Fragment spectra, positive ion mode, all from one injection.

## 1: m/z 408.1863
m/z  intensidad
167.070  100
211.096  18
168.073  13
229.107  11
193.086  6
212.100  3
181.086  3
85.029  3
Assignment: Tentatively COc1cc(CC(O)CO)cc(OC)c1OC1OC(CO)C(O)C(O)C1O or a related isomer (C17H26O10, [M+NH4]+). RT = 0.9 min.
Peaks:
m/z 229.107 C11H17O5+ (C6H13NO5 lost)
m/z 211.096 C11H15O4+ (C6H15NO6 lost)
m/z 193.086 C11H13O3+
m/z 167.070 C9H11O3+
Candidates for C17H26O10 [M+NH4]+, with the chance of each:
0.53 COc1cc(CC(O)CO)cc(OC)c1OC1OC(CO)C(O)C(O)C1O
0.10 Todatriol glucoside, COc1cc(CC(O)COC2OC(CO)C(O)C(O)C2O)cc(O)c1OC
0.06 COc1cc(CC(O)COC2OC(CO)C(O)C(O)C2O)cc(OC)c1O
0.31 not listed

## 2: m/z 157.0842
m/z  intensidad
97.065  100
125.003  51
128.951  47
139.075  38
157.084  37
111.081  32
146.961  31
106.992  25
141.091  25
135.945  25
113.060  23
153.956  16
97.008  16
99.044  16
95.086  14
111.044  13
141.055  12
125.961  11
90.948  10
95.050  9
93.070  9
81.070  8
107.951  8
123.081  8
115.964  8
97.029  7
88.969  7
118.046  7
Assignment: Best ion formula, uncertain: C6H14NaO3+. The call may need more than this one scan. Some main peaks are unassigned, so the spectrum may be mixed. RT = 0.8 min

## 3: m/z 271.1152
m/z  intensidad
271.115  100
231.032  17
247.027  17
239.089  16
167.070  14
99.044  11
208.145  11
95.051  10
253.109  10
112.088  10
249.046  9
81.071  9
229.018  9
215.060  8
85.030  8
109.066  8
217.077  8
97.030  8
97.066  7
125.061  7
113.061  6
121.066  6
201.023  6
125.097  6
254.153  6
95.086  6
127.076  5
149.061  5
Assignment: Neutral losses: CH4O to 239.089. Small ions: 127.076 C7H11O2+, 99.044 C5H7O2+, 95.086 C7H11+. Formula: undetermined. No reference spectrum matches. RT = 0.8 min

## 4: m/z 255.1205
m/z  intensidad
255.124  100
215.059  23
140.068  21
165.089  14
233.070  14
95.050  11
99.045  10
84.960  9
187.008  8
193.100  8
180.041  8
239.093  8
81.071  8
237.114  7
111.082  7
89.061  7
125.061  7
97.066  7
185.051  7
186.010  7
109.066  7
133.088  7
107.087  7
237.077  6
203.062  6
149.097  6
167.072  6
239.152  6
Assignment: Small ions: 99.045 C5H7O2+. Formula: undetermined. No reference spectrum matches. RT = 0.7 min

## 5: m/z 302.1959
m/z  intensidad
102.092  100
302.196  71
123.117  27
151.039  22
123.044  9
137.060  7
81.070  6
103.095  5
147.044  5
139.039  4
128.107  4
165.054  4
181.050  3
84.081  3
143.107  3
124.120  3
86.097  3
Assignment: Likely CC1(C)CC(OC(=O)CCC(=O)O)CC(C)(C)N1CCO (C15H27NO5, [M+H]+). RT = 0.9 min.
Peaks:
m/z 302.196 C15H28NO5+ precursor
m/z 151.039 C8H7O3+ (C7H21NO2 lost)
m/z 147.044 C9H7O2+ (C6H21NO3 lost)
m/z 139.039 C7H7O3+ (C8H21NO2 lost)
m/z 137.060 C8H9O2+ (C7H19NO3 lost)
m/z 123.117 C9H15+ (C6H13NO5 lost)
m/z 123.044 C7H7O2+ (C8H21NO3 lost)
m/z 102.092 C5H12NO+
m/z 81.070 C6H9+
Candidates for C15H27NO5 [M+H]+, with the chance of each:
0.71 CC1(C)CC(OC(=O)CCC(=O)O)CC(C)(C)N1CCO
0.29 not listed

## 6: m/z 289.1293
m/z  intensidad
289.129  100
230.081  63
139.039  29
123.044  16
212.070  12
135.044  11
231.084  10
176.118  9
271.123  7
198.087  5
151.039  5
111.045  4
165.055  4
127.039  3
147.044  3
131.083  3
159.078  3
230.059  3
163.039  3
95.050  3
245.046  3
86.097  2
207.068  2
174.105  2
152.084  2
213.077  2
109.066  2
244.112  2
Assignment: Likely formula C14H16N4O3 ([M+H]+, ion C14H17N4O3+). RT = 0.7 min.
Peaks:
m/z 289.129 C14H17N4O3+ precursor
m/z 230.081 C13H12NO3+ (CH5N3 lost)
m/z 212.070 C13H10NO2+ (CH7N3O lost)
m/z 198.087 C8H12N3O3+ (C6H5N lost)
m/z 176.118 C10H14N3+ (C4H3NO3 lost)
m/z 165.055 C9H9O3+ (C5H8N4 lost)
m/z 163.039 C9H7O3+ (C5H10N4 lost)
m/z 151.039 C8H7O3+ (C6H10N4 lost)
m/z 147.044 C9H7O2+ (C5H10N4O lost)
m/z 139.039 C7H7O3+ (C7H10N4 lost)
m/z 135.044 C8H7O2+ (C6H10N4O lost)
m/z 127.039 C6H7O3+ (C8H10N4 lost)
m/z 123.044 C7H7O2+ (C7H10N4O lost)
m/z 111.045 C6H7O2+ (C8H10N4O lost)
m/z 95.050 C6H7O+ (C8H10N4O2 lost)

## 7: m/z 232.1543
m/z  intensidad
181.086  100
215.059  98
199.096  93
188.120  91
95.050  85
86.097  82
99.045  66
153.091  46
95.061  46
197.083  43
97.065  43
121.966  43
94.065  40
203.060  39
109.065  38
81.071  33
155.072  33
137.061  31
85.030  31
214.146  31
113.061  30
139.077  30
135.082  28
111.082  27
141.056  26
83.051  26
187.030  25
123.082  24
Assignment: Best ion formula, uncertain: C11H22NO4+. Some main peaks are unassigned, so the spectrum may be mixed. RT = 0.8 min

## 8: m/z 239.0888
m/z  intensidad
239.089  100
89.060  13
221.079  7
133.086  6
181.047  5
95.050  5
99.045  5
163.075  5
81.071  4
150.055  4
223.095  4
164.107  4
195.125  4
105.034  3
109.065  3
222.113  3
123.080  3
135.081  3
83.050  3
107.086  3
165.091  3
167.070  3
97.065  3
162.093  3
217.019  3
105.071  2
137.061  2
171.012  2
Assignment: Likely formula C10H16O5 ([M+Na]+, ion C10H16NaO5+). A better scan would help confirm this. RT = 0.8 min.
Peaks:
m/z 239.089 C10H16NaO5+ precursor
m/z 221.079 C10H14NaO4+ (H2O lost)
m/z 181.047 C7H10NaO4+ (C3H6O lost)
m/z 167.070 C9H11O3+ (CH5NaO2 lost)
m/z 165.091 C10H13O2+ (H3NaO3 lost)
m/z 163.075 C10H11O2+ (H5NaO3 lost)
m/z 109.065 C7H9O+ (C3H7NaO4 lost)
m/z 107.086 C8H11+ (C2H5NaO5 lost)
m/z 105.034 C7H5O+ (C3H11NaO4 lost)
m/z 99.045 C5H7O2+ (C5H9NaO3 lost)
m/z 97.065 C6H9O+ (C4H7NaO4 lost)
m/z 95.050 C6H7O+ (C4H9NaO4 lost)
m/z 89.060 C4H9O2+ (C6H7NaO3 lost)
m/z 81.071 C6H9+ (C4H7NaO5 lost)

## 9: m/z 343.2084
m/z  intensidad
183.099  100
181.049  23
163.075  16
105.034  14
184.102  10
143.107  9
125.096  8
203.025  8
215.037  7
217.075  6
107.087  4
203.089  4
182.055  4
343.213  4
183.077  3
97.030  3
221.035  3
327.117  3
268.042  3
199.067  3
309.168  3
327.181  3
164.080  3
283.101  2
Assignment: Best ion formula, uncertain: C16H32NaO6+. RT = 0.9 min.
Peaks:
m/z 343.213 C16H32NaO6+ precursor
m/z 183.099 C8H16NaO3+ (C8H16O3 lost)
m/z 163.075 C10H11O2+ (C6H21NaO4 lost)
m/z 143.107 C8H15O2+
m/z 105.034 C7H5O+

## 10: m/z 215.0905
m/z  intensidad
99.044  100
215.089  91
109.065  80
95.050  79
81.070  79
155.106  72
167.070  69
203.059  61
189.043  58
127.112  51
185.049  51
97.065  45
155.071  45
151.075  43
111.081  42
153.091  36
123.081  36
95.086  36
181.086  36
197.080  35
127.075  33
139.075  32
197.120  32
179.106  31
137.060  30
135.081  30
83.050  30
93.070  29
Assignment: Neutral losses: H2O to 197.080, C2H4O2 to 155.071, CH2O2 + H2O to 151.075, C5H8O4 to 83.050. Tentative formulas, best first: C10H15O5+ 0.81. If right, neutral C10H14O5, [M+H]+. Under C10H15O5+: assigned ions: 197.080 C10H13O4+, 167.070 C9H11O3+, 155.071 C8H11O3+, 151.075 C9H11O2+, 139.075 C8H11O2+, 137.060 C8H9O2+, 127.112 C8H15O+, 127.075 C7H11O2+, 111.081 C7H11O+, 109.065 C7H9O+, 99.044 C5H7O2+, 97.065 C6H9O+, 95.086 C7H11+, 95.050 C6H7O+, 93.070 C7H9+, 83.050 C5H7O+, 81.070 C6H9+. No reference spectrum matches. RT = 0.8 min

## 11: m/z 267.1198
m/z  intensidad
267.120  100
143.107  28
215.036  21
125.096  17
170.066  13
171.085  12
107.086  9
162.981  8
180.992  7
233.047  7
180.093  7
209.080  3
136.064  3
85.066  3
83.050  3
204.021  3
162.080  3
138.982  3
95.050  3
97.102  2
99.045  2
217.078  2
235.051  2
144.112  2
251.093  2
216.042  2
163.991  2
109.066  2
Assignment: Best ion formula, uncertain: C12H20NaO5+. A better scan would help confirm this. RT = 1.0 min

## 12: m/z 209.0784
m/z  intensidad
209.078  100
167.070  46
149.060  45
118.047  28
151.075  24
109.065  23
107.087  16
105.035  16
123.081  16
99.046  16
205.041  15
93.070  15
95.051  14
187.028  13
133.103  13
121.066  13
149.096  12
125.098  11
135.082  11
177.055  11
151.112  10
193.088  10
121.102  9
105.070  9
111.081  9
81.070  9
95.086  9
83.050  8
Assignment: Composition C9H14NaO4+; not identified further. Another ion of the same compound would help confirm this. RT = 1.0 min

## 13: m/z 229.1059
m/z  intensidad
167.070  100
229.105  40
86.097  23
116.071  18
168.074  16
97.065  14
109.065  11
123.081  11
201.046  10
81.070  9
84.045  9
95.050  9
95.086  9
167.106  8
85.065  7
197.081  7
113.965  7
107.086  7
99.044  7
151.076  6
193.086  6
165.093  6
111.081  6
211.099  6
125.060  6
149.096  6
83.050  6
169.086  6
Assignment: Small ions: 111.081 C7H11O+, 109.065 C7H9O+, 107.086 C8H11+, 99.044 C5H7O2+, 97.065 C6H9O+, 95.086 C7H11+, 95.050 C6H7O+, 86.097 C5H12N+, 85.065 C5H9O+, 84.045 C4H6NO+, 83.050 C5H7O+, 81.070 C6H9+. Possible markers: 86.097 (leucine or isoleucine immonium). Formula: undetermined. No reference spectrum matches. RT = 0.7 min

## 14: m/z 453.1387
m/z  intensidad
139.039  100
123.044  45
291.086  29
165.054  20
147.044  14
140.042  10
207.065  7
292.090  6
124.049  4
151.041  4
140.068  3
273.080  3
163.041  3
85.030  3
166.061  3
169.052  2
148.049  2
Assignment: Tentatively Catechin 7-O-glucopyranoside, OCC1OC(Oc2cc(O)c3c(c2)OC(c2ccc(O)c(O)c2)C(O)C3)C(O)C(O)C1O or a related isomer (C21H24O11, [M+H]+). Class: Flavonoids. RT = 1.0 min.
Peaks:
m/z 291.086 C15H15O6+ (C6H10O5 lost)
m/z 207.065 C11H11O4+
m/z 165.054 C9H9O3+
m/z 147.044 C9H7O2+
m/z 139.039 C7H7O3+
m/z 123.044 C7H7O2+
Candidates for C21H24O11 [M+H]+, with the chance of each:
0.50 Catechin 7-O-glucopyranoside, OCC1OC(Oc2cc(O)c3c(c2)OC(c2ccc(O)c(O)c2)C(O)C3)C(O)C(O)C1O
0.17 Catechin-5-O-glucoside, OCC1OC(Oc2cc(O)cc3c2CC(O)C(c2ccc(O)c(O)c2)O3)C(O)C(O)C1O
0.07 Catechin 4'-O-glucopyranoside, OCC1OC(Oc2ccc(C3Oc4cc(O)cc(O)c4CC3O)cc2O)C(O)C(O)C1O
0.05 Catechin 3'-glucoside, OCC1OC(Oc2cc(C3Oc4cc(O)cc(O)c4CC3O)ccc2O)C(O)C(O)C1O
0.21 not listed

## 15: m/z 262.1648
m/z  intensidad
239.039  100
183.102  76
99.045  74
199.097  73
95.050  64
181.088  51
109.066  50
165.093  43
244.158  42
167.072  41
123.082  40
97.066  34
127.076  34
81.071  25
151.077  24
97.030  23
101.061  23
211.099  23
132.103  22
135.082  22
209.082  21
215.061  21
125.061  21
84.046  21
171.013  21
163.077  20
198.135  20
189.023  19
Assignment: Best ion formula, uncertain: C12H24NO5+. RT = 0.8 min

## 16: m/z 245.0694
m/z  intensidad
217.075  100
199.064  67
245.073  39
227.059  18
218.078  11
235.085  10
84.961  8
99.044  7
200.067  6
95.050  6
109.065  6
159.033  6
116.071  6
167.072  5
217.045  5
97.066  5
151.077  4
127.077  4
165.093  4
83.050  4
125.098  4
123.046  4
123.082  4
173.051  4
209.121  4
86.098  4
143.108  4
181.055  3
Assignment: Reads as metal adduct ion. A better scan would help confirm this. RT = 0.8 min

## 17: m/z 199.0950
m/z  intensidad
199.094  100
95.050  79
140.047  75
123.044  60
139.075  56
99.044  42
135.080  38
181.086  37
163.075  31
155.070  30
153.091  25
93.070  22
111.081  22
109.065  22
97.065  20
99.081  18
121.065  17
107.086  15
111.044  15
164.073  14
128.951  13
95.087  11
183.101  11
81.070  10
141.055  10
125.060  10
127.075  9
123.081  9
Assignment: Neutral losses: H2O to 181.086, 2 H2O to 163.075. Small ions: 141.055 C7H9O3+, 125.060 C7H9O2+, 123.044 C7H7O2+, 111.081 C7H11O+, 111.044 C6H7O2+, 109.065 C7H9O+, 107.086 C8H11+, 99.081 C6H11O+, 99.044 C5H7O2+, 97.065 C6H9O+, 95.050 C6H7O+, 93.070 C7H9+. Formula: undetermined. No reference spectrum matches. RT = 0.8 min

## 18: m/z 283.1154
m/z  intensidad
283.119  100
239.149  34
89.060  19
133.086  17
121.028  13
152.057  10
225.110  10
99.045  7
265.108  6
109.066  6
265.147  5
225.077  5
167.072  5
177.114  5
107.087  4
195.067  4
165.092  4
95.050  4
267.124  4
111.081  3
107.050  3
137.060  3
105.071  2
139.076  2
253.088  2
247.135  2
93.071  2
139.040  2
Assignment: Small ions: 139.076 C8H11O2+, 111.081 C7H11O+, 107.050 C7H7O+, 99.045 C5H7O2+, 89.060 C4H9O2+. Possible markers: 89.060 (polyethylene glycol unit). Formula: undetermined. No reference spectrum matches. RT = 0.9 min

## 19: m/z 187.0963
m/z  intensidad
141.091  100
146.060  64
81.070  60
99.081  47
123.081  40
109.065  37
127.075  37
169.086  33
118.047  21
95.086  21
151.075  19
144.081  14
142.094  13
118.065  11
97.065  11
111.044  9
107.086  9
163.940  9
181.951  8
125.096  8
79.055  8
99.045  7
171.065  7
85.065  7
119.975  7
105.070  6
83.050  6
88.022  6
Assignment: Likely formula C9H14O4 ([M+H]+, ion C9H15O4+). RT = 0.9 min.
Peaks:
m/z 171.065 C8H11O4+ (CH4 lost)
m/z 169.086 C9H13O3+ (H2O lost)
m/z 151.075 C9H11O2+ (2 H2O lost)
m/z 141.091 C8H13O2+ (CH2O2 lost)
m/z 127.075 C7H11O2+ (C2H4O2 lost)
m/z 111.044 C6H7O2+ (C3H8O2 lost)
m/z 109.065 C7H9O+ (C2H6O3 lost)
m/z 107.086 C8H11+ (CH4O4 lost)
m/z 105.070 C8H9+ (CH6O4 lost)
m/z 99.081 C6H11O+ (C3H4O3 lost)
m/z 99.045 C5H7O2+ (C4H8O2 lost)
m/z 97.065 C6H9O+ (C3H6O3 lost)
m/z 95.086 C7H11+ (C2H4O4 lost)
m/z 85.065 C5H9O+ (C4H6O3 lost)
m/z 83.050 C5H7O+ (C4H8O3 lost)
m/z 81.070 C6H9+ (C3H6O4 lost)
m/z 79.055 C6H7+ (C3H8O4 lost)

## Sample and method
Source given for the study: drinking fountain
Mass spectrometer: Q Exactive
Preparation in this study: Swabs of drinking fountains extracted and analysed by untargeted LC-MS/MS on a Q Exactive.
Setting: public drinking fountain
Material: drinking fountain swab
Title: Wide MS Course Human Habitat Group 5
